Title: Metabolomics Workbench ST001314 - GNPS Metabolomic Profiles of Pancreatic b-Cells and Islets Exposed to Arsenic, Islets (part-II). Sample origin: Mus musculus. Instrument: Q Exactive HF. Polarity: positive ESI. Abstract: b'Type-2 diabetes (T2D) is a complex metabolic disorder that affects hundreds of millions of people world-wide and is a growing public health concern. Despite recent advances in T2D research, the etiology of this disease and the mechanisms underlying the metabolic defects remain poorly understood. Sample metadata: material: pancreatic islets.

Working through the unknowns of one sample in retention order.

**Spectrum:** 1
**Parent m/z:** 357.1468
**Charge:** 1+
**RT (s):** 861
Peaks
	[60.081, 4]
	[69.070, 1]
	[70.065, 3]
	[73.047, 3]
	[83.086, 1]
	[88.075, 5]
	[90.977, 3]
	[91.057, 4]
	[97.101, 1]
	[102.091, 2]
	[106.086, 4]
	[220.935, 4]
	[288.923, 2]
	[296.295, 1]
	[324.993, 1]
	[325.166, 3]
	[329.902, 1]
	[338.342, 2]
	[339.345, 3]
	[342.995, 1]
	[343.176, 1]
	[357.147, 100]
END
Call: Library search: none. Formula: undetermined.

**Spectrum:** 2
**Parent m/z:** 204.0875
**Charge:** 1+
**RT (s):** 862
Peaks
	[55.054, 48] "C4H7+"
	[57.070, 40] "C4H9+"
	[59.990, 15] "CH2NS+"
	[72.081, 14] "C4H10N+"
	[74.990, 9]
	[84.960, 10]
	[86.096, 13] "C5H12N+"
	[88.022, 10] "C3H6NS+"
	[89.042, 44] "C4H9S+"
	[96.963, 29]
	[116.053, 63] "C5H10NS+ (loss of C4H8S)"
	[128.143, 32] "C8H18N+ (loss of CS2)"
	[130.068, 15] "C6H12NS+ (loss of C3H6S)"
	[140.952, 22]
	[144.173, 9]
	[148.024, 11] "C5H10NS2+ (loss of C4H8)"
	[148.079, 86]
	[149.023, 100]
	[158.963, 33]
	[172.115, 30] "C9H18NS+ (loss of S)"
	[190.994, 9]
	[204.089, 98] "precursor"
END
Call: Ion formula C9H18NS2+; adduct and structure open. This ion alone may not settle the call. Confidence 0.95.

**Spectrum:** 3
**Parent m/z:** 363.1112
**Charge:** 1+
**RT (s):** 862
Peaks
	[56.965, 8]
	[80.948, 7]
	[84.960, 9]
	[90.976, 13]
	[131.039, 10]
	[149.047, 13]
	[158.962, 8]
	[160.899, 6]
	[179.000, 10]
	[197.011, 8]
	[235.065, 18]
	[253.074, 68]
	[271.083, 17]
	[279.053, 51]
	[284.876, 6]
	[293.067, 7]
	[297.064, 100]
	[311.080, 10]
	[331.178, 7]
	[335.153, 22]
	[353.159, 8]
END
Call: Reads as metal adduct ion. Confidence 0.61.
